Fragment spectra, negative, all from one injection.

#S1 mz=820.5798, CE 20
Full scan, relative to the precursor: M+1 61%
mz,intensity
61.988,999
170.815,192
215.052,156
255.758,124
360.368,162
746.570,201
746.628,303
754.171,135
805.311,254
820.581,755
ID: No annotation. Retention 708 s.

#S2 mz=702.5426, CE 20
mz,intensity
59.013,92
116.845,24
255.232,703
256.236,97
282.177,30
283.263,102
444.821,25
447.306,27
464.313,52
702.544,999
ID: Tentatively the lipid PE O-34:1 (C39H78NO7P, [M-H]-). Retention 709 s.
Peak formulas, by exact mass: 59.013 C2H3O2-; 255.232 C16H31O2-; 283.263 C18H35O2-; 464.313 C23H47NO6P-; 702.544 precursor

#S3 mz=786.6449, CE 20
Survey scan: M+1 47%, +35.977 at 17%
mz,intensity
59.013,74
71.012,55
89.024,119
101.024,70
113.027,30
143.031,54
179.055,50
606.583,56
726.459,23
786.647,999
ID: Tentative composition C45H88NO9-. Retention 710 s.
Peak formulas, by exact mass: 59.013 C2H3O2-; 89.024 C3H5O3-; 101.024 C4H5O3-; 179.055 C6H11O6-; 606.583 C39H76NO3-; 786.647 precursor

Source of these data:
Organism listed for the study: Mesocricetus auratus
MS platform: Agilent 6545 QTOF
Study design: Untargeted lipidomics of Syrian hamster brain across hibernation stages: torpor, arousal and euthermic control. The study uses iterative MS/MS to annotate brain lipids and re-identify a methylated lysophosphatidic acid that increases in torpor.
Sample metadata: chromatography: Reversed phase; Agilent InfinityLab Poroshell 120 EC-C18 (100 x 3mm,2.7um); material: Brain
Title: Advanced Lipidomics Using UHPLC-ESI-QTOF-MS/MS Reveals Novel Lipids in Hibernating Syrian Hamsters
